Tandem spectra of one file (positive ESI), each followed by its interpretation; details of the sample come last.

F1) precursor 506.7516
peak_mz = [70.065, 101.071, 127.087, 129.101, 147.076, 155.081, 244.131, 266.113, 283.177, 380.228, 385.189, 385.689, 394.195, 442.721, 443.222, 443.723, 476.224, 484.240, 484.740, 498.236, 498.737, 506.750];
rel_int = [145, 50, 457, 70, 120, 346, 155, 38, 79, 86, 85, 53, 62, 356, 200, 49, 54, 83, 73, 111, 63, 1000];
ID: Small ions: 155.081 C7H11N2O2+, 147.076 C5H11N2O3+, 127.087 C6H11N2O+, 101.071 C4H9N2O+, 70.065 C4H8N+. Often a marker: 70.065 (proline immonium); isomers are possible. Formula: undetermined. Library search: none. Observed at 0.9 min.

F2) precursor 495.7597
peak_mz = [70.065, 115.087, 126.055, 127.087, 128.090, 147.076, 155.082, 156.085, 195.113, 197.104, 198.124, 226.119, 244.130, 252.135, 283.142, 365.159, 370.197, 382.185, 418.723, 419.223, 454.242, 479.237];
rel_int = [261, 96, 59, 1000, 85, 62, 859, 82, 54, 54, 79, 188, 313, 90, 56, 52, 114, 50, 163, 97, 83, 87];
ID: Small ions: 155.082 C7H11N2O2+, 147.076 C5H11N2O3+, 127.087 C6H11N2O+, 126.055 C6H8NO2+, 115.087 C5H11N2O+, 70.065 C4H8N+. Often a marker: 70.065 (proline immonium); isomers are possible. Formula: undetermined. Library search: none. Observed at 0.9 min.

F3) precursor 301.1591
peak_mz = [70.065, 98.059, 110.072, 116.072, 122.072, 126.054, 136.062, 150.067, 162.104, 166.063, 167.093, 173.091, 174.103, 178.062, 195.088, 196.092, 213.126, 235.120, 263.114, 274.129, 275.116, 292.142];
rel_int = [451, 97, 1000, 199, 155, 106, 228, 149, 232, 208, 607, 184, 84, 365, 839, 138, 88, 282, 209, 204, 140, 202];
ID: Small ions: 70.065 C4H8N+. Often a marker: 70.065 (proline immonium); isomers are possible. Formula: undetermined. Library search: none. Observed at 0.9 min.

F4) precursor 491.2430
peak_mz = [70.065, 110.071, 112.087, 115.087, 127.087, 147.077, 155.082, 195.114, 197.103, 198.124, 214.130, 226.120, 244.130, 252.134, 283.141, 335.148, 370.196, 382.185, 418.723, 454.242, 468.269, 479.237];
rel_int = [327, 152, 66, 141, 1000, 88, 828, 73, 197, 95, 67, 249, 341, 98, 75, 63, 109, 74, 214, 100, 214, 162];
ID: Small ions: 155.082 C7H11N2O2+, 127.087 C6H11N2O+, 115.087 C5H11N2O+, 112.087 C5H10N3+, 110.071 C5H8N3+, 70.065 C4H8N+. Often a marker: 110.071 (histidine immonium), 70.065 (proline immonium); isomers are possible. Formula: undetermined. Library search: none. Observed at 0.9 min.

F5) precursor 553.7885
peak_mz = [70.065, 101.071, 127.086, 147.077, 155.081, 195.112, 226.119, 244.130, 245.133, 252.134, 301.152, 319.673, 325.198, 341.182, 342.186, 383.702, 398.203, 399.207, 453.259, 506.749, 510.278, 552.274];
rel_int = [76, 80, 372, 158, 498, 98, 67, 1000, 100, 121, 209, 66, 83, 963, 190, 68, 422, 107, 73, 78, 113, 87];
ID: Small ions: 147.077 C5H11N2O3+, 101.071 C4H9N2O+, 70.065 C4H8N+. Formula: undetermined. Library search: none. Observed at 1.0 min.

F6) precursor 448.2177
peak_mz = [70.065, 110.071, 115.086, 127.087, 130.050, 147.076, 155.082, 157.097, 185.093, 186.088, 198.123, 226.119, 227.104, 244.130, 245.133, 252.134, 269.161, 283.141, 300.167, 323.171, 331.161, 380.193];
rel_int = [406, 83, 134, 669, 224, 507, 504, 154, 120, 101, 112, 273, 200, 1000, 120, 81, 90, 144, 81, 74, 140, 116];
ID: Small ions: 155.082 C7H11N2O2+, 147.076 C5H11N2O3+, 130.050 C5H8NO3+, 127.087 C6H11N2O+, 115.086 C5H11N2O+, 110.071 C5H8N3+, 70.065 C4H8N+. Often a marker: 70.065 (proline immonium); isomers are possible. Formula: undetermined. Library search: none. Observed at 1.0 min.

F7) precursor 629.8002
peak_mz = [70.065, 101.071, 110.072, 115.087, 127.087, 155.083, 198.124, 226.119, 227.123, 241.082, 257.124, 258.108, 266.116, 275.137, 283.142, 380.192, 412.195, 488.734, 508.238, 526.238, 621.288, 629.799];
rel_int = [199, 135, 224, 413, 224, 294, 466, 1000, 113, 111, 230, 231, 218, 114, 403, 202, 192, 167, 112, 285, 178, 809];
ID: Small ions: 127.087 C6H11N2O+, 115.087 C5H11N2O+, 101.071 C4H9N2O+, 70.065 C4H8N+. Often a marker: 70.065 (proline immonium); isomers are possible. Formula: undetermined. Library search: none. Observed at 1.0 min.

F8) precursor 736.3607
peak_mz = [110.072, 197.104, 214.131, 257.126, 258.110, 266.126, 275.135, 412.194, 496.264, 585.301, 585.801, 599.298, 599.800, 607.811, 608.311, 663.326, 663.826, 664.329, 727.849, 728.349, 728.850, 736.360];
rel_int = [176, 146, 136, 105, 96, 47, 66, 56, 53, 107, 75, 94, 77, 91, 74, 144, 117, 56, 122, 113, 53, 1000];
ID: Small ions: 110.072 C5H8N3+. Often a marker: 110.072 (histidine immonium); isomers are possible. Formula: undetermined. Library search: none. Observed at 1.0 min.

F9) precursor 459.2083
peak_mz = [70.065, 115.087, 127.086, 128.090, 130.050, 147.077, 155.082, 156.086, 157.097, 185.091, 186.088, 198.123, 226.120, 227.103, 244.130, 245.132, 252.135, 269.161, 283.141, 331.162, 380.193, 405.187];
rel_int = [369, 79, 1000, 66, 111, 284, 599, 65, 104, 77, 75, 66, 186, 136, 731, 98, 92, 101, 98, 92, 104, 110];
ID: Small ions: 157.097 C7H13N2O2+, 155.082 C7H11N2O2+, 147.077 C5H11N2O3+, 130.050 C5H8NO3+, 115.087 C5H11N2O+, 70.065 C4H8N+. Often a marker: 70.065 (proline immonium); isomers are possible. Formula: undetermined. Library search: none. Observed at 1.0 min.

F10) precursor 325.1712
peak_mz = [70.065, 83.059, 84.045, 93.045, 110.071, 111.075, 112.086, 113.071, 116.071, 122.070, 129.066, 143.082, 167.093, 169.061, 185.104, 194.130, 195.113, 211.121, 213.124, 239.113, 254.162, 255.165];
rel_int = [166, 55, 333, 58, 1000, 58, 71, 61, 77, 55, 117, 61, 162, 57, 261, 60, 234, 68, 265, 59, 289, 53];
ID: Small ions: 143.082 C6H11N2O2+, 129.066 C5H9N2O2+, 116.071 C5H10NO2+, 113.071 C5H9N2O+, 112.086 C5H10N3+, 110.071 C5H8N3+, 93.045 C5H5N2+, 84.045 C4H6NO+, 70.065 C4H8N+. Often a marker: 110.071 (histidine immonium), 84.045 (glutamate or glutamine fragment), 70.065 (proline immonium); isomers are possible. Formula: undetermined. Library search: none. Observed at 1.0 min.

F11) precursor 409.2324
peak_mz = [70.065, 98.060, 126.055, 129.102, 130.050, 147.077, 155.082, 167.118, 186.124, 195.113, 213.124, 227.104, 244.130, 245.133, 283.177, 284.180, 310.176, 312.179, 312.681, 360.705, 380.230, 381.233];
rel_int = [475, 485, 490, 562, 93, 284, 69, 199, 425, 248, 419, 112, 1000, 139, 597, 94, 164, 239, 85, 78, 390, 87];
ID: Small ions: 167.118 C9H15N2O+, 147.077 C5H11N2O3+, 130.050 C5H8NO3+, 129.102 C6H13N2O+, 126.055 C6H8NO2+, 98.060 C5H8NO+, 70.065 C4H8N+. Often a marker: 70.065 (proline immonium); isomers are possible. Formula: undetermined. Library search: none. Observed at 1.0 min.

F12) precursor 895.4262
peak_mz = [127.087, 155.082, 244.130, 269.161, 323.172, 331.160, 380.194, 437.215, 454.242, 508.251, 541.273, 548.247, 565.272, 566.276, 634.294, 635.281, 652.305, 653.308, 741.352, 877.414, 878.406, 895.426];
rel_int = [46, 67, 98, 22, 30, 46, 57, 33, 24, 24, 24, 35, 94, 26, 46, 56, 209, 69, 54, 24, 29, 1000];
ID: Precursor loses H2O to 877.414. Small ions: 155.082 C7H11N2O2+, 127.087 C6H11N2O+. Formula: undetermined. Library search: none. Observed at 1.0 min.

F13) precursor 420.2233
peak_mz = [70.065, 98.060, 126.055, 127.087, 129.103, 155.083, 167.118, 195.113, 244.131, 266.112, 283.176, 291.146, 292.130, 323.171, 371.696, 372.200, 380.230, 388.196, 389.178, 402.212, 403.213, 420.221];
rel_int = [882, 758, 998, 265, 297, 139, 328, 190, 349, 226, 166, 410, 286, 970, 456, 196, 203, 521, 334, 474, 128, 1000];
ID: Precursor loses H2O to 402.212, CH4O to 388.196. Small ions: 167.118 C9H15N2O+, 129.103 C6H13N2O+, 127.087 C6H11N2O+, 126.055 C6H8NO2+, 70.065 C4H8N+. Often a marker: 70.065 (proline immonium); isomers are possible. Formula: undetermined. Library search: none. Observed at 1.1 min.

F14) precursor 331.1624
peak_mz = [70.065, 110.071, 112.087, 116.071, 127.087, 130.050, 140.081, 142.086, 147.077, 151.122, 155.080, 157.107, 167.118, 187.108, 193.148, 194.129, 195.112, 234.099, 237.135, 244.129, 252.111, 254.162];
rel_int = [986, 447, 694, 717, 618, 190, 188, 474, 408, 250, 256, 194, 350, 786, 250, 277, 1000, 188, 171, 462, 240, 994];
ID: Ion formula probably C13H23N4O6+. Observed at 1.1 min.
Peak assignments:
m/z 252.111 C12H16N2O4+•
m/z 244.129 C10H18N3O4+ loss of C3H5NO2
m/z 234.099 C9H16NO6+ loss of C4H7N3
m/z 195.112 C10H15N2O2+
m/z 194.129 C10H16N3O+
m/z 187.108 C8H15N2O3+
m/z 167.118 C9H15N2O+
m/z 151.122 C9H15N2+
m/z 147.077 C5H11N2O3+
m/z 142.086 C7H12NO2+
m/z 130.050 C5H8NO3+
m/z 127.087 C6H11N2O+
m/z 116.071 C5H10NO2+
m/z 112.087 C5H10N3+
m/z 110.071 C5H8N3+
m/z 70.065 C4H8N+
Chance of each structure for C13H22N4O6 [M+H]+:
Ser-Pro-Gln, NC(=O)CCC(NC(=O)C1CCCN1C(=O)C(N)CO)C(=O)O: 39%
not listed: 61%

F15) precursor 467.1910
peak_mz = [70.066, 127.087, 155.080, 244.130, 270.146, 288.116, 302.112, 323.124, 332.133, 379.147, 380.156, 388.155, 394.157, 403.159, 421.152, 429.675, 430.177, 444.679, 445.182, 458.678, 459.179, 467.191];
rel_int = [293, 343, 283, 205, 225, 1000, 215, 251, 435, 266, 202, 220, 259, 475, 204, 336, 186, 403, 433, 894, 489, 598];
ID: Small ions: 127.087 C6H11N2O+, 70.066 C4H8N+. Often a marker: 70.066 (proline immonium); isomers are possible. Formula: undetermined. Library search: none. Observed at 1.1 min.

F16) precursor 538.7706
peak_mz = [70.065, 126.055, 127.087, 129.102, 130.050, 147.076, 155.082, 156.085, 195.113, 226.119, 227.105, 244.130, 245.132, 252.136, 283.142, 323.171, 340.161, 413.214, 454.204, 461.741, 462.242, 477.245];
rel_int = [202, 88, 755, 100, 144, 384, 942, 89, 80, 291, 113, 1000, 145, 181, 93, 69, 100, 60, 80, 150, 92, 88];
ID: Small ions: 155.082 C7H11N2O2+, 147.076 C5H11N2O3+, 130.050 C5H8NO3+, 127.087 C6H11N2O+, 126.055 C6H8NO2+, 70.065 C4H8N+. Often a marker: 70.065 (proline immonium); isomers are possible. Formula: undetermined. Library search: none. Observed at 1.1 min.

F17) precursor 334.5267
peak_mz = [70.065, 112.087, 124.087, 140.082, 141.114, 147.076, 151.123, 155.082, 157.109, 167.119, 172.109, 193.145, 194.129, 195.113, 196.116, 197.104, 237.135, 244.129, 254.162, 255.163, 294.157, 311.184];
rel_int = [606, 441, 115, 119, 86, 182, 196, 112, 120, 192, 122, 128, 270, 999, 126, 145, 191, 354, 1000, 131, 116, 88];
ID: Small ions: 124.087 C6H10N3+, 112.087 C5H10N3+, 70.065 C4H8N+. Often a marker: 70.065 (proline immonium); isomers are possible. Formula: undetermined. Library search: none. Observed at 1.1 min.

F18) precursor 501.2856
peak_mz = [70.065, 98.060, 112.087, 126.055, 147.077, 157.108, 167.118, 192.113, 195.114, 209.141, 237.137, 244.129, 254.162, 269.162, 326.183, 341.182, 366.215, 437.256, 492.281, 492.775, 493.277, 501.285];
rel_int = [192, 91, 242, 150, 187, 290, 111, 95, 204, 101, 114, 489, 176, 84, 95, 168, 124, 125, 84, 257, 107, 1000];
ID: Small ions: 167.118 C9H15N2O+, 157.108 C6H13N4O+, 147.077 C5H11N2O3+, 126.055 C6H8NO2+, 112.087 C5H10N3+, 98.060 C5H8NO+, 70.065 C4H8N+. Often a marker: 70.065 (proline immonium); isomers are possible. Formula: undetermined. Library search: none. Observed at 1.1 min.

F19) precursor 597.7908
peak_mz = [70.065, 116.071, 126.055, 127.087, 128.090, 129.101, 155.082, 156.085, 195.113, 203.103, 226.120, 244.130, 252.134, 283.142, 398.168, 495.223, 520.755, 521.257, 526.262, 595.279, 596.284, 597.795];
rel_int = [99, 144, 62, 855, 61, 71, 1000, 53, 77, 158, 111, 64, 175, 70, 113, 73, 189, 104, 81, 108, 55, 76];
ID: Small ions: 155.082 C7H11N2O2+, 127.087 C6H11N2O+, 116.071 C5H10NO2+, 70.065 C4H8N+. Formula: undetermined. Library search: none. Observed at 1.1 min.

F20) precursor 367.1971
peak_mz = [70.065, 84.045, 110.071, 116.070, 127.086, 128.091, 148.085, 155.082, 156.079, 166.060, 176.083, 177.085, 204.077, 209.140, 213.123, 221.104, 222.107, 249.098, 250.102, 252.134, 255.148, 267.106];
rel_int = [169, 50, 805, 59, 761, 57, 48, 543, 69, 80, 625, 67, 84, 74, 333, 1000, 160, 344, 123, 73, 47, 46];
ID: [M+H]+ of C17H26N4O5; a weak lead is NCC(=O)N1CCCC1C(=O)N1CCCC1C(=O)N1CCCC1C(=O)O or something close to it. A better scan would help confirm this. Observed at 1.1 min.
Peak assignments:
m/z 252.134 C12H18N3O3+
m/z 249.098 C11H13N4O3+
m/z 221.104 C10H13N4O2+
m/z 213.123 C10H17N2O3+
m/z 209.140 C10H17N4O+
m/z 204.077 C10H10N3O2+
m/z 176.083 C9H10N3O+
m/z 155.082 C7H11N2O2+
m/z 127.086 C6H11N2O+
m/z 116.070 C5H10NO2+
m/z 110.071 C5H8N3+
m/z 84.045 C4H6NO+
m/z 70.065 C4H8N+
Chance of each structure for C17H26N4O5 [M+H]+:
NCC(=O)N1CCCC1C(=O)N1CCCC1C(=O)N1CCCC1C(=O)O: 67%
not listed: 33%

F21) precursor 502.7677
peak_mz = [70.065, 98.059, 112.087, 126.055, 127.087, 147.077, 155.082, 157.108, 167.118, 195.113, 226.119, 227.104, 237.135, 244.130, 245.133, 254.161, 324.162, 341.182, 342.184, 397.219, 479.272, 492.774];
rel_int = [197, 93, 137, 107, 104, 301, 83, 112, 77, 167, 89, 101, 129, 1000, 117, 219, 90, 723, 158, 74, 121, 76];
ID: Small ions: 167.118 C9H15N2O+, 157.108 C6H13N4O+, 155.082 C7H11N2O2+, 147.077 C5H11N2O3+, 127.087 C6H11N2O+, 126.055 C6H8NO2+, 112.087 C5H10N3+, 70.065 C4H8N+. Often a marker: 70.065 (proline immonium); isomers are possible. Formula: undetermined. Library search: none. Observed at 1.2 min.

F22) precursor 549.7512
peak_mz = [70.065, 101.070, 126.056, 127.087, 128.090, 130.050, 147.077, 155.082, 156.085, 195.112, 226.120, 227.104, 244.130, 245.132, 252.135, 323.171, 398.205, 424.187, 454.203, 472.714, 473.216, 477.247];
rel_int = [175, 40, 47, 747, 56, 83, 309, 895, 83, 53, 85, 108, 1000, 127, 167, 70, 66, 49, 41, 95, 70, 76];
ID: Small ions: 155.082 C7H11N2O2+, 147.077 C5H11N2O3+, 130.050 C5H8NO3+, 127.087 C6H11N2O+, 70.065 C4H8N+. Often a marker: 70.065 (proline immonium); isomers are possible. Formula: undetermined. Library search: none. Observed at 1.2 min.

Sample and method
Species: Homo sapiens
Instrument: maXis
Time: time point 5
Extract: methanol
Material: saliva
Study: SEED - Saliva Metabolomics
Keywords: SEED, Saliva
Accession: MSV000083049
